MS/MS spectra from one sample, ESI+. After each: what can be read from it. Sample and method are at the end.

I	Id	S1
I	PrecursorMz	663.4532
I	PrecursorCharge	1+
118.8868,"0.04"
128.9529,"0.03"
136.8817,"0.03"
184.0730,"0.11"
193.2123,"0.03"
241.1139,"0.03"
399.4772,"0.03"
439.2038,"0.33" [C26H32O4P+]
457.4360,"0.03"
495.2657,"1.00" [C30H40O4P+]
523.3416,"0.03"
551.3286,"0.77" [C34H48O4P+]
607.3926,"0.15" [C38H56O4P+ loss of C4H8]
639.8306,"0.03"
ID: Likely Tris(2,4-di-tert-butylphenyl)phosphate, CC(C)(C)c1ccc(OP(=O)(Oc2ccc(C(C)(C)C)cc2C(C)(C)C)Oc2ccc(C(C)(C)C)cc2C(C)(C)C)c(C(C)(C)C)c1 or a close isomer (C42H63O4P, [M+H]+). Likely class: Organic phosphoric acids and derivatives. Estimated probability 0.74. It comes off at 34.1 min.
Chance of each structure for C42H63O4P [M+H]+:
  Tris(2,4-di-tert-butylphenyl)phosphate, CC(C)(C)c1ccc(OP(=O)(Oc2ccc(C(C)(C)C)cc2C(C)(C)C)Oc2ccc(C(C)(C)C)cc2C(C)(C)C)c(C(C)(C)C)c1 (0.39)
  tris(3,5-ditert-butylphenyl) phosphate, CC(C)(C)c1cc(OP(=O)(Oc2cc(C(C)(C)C)cc(C(C)(C)C)c2)Oc2cc(C(C)(C)C)cc(C(C)(C)C)c2)cc(C(C)(C)C)c1 (0.04)
  other (0.57)

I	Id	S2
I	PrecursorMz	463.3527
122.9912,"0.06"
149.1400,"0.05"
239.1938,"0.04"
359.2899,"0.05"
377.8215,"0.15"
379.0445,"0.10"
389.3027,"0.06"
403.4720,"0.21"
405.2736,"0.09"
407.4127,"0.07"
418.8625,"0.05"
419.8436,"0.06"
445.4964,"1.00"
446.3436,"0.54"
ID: Best ion formula, uncertain: C27H47N2O4+. A better scan would help confirm this. Much of the strong signal is not assigned to this ion. It comes off at 34.6 min.

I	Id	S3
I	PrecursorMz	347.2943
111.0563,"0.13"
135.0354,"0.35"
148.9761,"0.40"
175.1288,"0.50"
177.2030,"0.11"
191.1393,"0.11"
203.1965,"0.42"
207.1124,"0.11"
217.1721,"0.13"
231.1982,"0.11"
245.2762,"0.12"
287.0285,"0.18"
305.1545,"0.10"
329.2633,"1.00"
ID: Best ion formula, uncertain: C23H39O2+. A better scan would help confirm this. Much of the strong signal is not assigned to this ion. It comes off at 34.7 min.

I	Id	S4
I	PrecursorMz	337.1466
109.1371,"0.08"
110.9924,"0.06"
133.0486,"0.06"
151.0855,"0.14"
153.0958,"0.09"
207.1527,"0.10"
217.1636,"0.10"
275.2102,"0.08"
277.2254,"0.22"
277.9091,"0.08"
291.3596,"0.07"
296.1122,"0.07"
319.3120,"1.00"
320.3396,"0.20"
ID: No confident formula. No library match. It comes off at 36.0 min.

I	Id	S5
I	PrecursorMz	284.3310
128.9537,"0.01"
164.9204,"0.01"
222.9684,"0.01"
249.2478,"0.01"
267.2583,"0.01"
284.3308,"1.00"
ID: Best ion formula, uncertain: C19H42N+. It comes off at 38.1 min.

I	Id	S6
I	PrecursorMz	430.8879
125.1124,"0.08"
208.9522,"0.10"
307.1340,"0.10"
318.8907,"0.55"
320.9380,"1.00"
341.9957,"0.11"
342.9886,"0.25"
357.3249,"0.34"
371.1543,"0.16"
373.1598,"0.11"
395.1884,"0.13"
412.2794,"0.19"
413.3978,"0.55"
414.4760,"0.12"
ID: Likely inorganic or metal-containing ion. A better scan would help confirm this. Estimated probability 0.78. It comes off at 38.7 min.

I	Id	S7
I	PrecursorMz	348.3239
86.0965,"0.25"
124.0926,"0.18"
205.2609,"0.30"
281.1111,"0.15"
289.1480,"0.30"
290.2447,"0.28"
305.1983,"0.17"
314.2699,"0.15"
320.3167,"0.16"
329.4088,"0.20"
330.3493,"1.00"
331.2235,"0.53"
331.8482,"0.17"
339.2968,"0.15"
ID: Low-mass fragments fit 86.0965 C5H12N+. Commonly read as 86.0965 (leucine or isoleucine immonium), though other structures fit. No confident formula. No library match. It comes off at 39.2 min.

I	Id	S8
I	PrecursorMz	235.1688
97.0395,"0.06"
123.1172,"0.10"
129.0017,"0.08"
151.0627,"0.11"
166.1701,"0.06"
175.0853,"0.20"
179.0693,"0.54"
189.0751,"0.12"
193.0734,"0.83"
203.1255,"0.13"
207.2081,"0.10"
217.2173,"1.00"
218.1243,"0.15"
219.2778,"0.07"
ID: Low-mass fragments fit 123.1172 C9H15+. No confident formula. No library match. It comes off at 39.5 min.

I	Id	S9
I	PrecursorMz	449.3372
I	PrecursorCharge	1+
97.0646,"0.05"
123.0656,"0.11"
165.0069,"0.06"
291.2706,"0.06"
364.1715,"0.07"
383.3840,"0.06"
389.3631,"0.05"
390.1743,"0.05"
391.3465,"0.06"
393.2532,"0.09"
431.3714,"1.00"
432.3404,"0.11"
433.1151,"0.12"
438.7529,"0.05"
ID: Best ion formula, uncertain: C26H45N2O4+. A better scan would help confirm this. Much of the strong signal is not assigned to this ion. It comes off at 42.8 min.

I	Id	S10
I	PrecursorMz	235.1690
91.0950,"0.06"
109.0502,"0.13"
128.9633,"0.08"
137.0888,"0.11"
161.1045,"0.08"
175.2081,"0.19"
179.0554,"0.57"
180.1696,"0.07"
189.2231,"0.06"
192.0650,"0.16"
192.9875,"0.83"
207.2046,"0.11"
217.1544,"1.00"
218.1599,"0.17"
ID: Best ion formula, uncertain: C15H23O2+. Much of the strong signal is not assigned to this ion. It comes off at 43.2 min.

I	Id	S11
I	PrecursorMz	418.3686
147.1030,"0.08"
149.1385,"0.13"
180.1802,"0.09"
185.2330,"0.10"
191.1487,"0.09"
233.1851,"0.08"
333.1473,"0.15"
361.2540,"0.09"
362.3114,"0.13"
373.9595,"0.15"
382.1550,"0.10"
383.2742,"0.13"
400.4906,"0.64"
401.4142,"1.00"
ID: Best ion formula, uncertain: C27H48NO2+. A better scan would help confirm this. It comes off at 43.6 min.

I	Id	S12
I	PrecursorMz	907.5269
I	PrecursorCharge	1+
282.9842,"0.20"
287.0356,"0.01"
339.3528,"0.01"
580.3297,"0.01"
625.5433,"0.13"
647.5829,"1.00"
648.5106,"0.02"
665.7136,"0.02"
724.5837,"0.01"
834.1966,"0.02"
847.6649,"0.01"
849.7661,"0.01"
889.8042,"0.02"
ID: Composition C47H81NaO13P+; not identified further. A better scan would help confirm this. It comes off at 46.2 min.

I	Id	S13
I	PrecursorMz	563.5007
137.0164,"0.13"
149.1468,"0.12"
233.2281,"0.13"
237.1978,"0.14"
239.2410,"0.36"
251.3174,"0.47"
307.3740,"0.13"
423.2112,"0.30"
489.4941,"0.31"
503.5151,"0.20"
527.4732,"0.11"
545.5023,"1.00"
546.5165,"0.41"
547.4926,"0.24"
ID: Composition C36H67O4+; not identified further. A better scan would help confirm this. It comes off at 46.3 min.

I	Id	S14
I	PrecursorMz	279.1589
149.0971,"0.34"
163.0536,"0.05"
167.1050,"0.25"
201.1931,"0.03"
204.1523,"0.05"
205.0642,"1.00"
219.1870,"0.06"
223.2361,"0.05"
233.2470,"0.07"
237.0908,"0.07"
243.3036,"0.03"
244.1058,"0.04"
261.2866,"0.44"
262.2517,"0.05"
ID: Best ion formula, uncertain: C16H23O4+. Much of the strong signal is not assigned to this ion. It comes off at 46.3 min.

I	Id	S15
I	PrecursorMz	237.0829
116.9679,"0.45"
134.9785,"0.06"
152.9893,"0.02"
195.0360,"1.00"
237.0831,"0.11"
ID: Likely calcium adduct ion: CaC8H21O3S+. Estimated probability 0.93. It comes off at 48.6 min.

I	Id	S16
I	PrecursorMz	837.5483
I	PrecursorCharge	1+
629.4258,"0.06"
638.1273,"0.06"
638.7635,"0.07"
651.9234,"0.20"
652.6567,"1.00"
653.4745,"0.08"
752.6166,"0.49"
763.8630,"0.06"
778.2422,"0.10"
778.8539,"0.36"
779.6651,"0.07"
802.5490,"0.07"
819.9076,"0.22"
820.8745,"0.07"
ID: Best ion formula, uncertain: C46H79NO10P+. The selected precursor is its M+1 isotope peak. It comes off at 49.5 min.

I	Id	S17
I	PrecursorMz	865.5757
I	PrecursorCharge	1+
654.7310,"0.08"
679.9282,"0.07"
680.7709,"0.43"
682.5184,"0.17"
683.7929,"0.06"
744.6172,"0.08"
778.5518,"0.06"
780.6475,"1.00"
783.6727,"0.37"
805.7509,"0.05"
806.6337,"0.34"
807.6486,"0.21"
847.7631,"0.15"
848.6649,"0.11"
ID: Best ion formula, uncertain: C45H86O13P+. This ion alone may not settle the call. Much of the strong signal is not assigned to this ion. It comes off at 53.3 min.

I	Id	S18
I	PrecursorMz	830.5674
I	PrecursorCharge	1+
95.0854,"0.01"
146.9818,"0.54" [C2H5NaO4P+]
184.0734,"0.11"
339.2896,"0.04"
441.2370,"0.01"
489.2387,"0.02"
515.2537,"0.03"
625.5187,"0.23"
647.5007,"1.00"
771.4937,"0.13" [C43H73NaO8P+ loss of C3H9N]
830.5669,"0.03" [C46H82NNaO8P+ (precursor)]
ID: Ion C46H82NNaO8P+, likely [M+Na]+ of C46H82NO8P; structure open. Likely class: Glycerophospholipids. Estimated probability 0.78. It comes off at 53.5 min.

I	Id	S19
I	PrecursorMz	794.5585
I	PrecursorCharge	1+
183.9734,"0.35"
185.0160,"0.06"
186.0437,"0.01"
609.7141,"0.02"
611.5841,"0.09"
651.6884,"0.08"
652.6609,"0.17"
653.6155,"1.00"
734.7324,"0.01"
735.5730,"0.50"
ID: Best ion formula, uncertain: C45H79NO8P+. The selected precursor is its M+2 isotope peak. It comes off at 54.6 min.

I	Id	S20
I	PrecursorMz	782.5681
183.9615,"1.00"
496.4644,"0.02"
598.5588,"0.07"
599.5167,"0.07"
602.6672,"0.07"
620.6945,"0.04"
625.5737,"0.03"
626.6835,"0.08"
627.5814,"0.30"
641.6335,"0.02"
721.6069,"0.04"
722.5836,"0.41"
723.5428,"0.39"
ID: Best ion formula, uncertain: C44H81NO8P+. Much of the strong signal is not assigned to this ion. It comes off at 54.8 min.

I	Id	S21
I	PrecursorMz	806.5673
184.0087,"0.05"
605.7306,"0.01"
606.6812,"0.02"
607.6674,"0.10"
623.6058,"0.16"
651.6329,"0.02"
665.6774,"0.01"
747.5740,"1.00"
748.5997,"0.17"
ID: Best ion formula, uncertain: C46H81NO8P+. It comes off at 54.9 min.

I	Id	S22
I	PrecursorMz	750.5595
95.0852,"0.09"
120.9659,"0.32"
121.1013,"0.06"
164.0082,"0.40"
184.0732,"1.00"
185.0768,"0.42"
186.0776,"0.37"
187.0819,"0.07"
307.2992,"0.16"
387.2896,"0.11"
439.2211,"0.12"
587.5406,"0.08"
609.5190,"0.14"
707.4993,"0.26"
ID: Low-mass fragments fit 121.1013 C9H13+, 95.0852 C7H11+. No confident formula. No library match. It comes off at 58.8 min.

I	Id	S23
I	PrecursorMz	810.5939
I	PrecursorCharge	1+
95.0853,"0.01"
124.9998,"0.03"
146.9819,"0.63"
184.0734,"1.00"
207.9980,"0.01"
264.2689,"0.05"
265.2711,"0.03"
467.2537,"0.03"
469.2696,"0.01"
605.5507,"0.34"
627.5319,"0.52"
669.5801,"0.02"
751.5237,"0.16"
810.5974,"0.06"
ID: No confident formula. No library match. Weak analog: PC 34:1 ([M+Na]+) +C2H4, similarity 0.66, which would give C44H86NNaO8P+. It comes off at 60.9 min.

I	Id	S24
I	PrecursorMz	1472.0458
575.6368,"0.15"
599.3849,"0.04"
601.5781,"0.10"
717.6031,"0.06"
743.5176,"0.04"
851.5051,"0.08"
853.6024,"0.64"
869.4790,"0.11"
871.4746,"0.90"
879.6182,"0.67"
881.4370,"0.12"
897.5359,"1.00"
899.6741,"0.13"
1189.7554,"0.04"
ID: Best ion formula, uncertain: C81H150NO17P2+. The selected precursor is its M+1 isotope peak. It comes off at 66.0 min.

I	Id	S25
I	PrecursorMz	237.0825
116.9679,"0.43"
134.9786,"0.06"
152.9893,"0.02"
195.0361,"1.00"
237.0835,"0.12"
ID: Likely calcium adduct ion: CaC8H21O3S+. Estimated probability 0.93. It comes off at 66.3 min.

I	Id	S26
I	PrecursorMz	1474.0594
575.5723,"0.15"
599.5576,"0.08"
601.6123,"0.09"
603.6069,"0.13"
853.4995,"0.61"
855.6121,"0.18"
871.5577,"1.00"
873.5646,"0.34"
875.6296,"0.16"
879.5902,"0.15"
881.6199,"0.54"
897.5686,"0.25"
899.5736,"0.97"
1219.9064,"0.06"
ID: Best ion formula, uncertain: C81H152NO17P2+. The selected precursor is its M+1 isotope peak. It comes off at 66.7 min.

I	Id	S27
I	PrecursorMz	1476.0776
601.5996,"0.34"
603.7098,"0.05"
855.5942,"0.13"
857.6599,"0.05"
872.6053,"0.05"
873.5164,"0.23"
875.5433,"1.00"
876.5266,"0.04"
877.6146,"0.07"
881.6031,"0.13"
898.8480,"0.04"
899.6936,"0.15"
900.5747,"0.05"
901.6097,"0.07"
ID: Best ion formula, uncertain: C81H154NO17P2+. The selected precursor is its M+1 isotope peak. It comes off at 67.6 min.

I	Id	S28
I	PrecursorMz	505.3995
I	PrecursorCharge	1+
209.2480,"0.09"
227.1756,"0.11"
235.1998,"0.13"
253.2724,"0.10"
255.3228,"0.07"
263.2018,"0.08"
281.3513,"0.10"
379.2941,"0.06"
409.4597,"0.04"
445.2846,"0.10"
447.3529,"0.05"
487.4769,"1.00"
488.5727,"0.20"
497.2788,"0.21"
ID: Best ion formula, uncertain: C30H53N2O4+. A better scan would help confirm this. It comes off at 67.7 min.

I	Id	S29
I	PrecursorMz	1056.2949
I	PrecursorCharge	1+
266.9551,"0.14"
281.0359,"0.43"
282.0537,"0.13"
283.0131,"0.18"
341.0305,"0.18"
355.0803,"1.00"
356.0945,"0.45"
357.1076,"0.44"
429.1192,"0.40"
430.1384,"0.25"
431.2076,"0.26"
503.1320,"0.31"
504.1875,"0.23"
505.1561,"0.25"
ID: Likely siloxane background ion. A better scan would help confirm this. Estimated probability 0.93. It comes off at 68.3 min.

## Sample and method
Source: Homo sapiens
Instrument: LTQ Orbitrap Velos
Treatment: MERS-CoV expressing RFP infection
Time: 0 hours
Method: lipidomics, positive mode
Material: Calu-3 2B4 cells
Title: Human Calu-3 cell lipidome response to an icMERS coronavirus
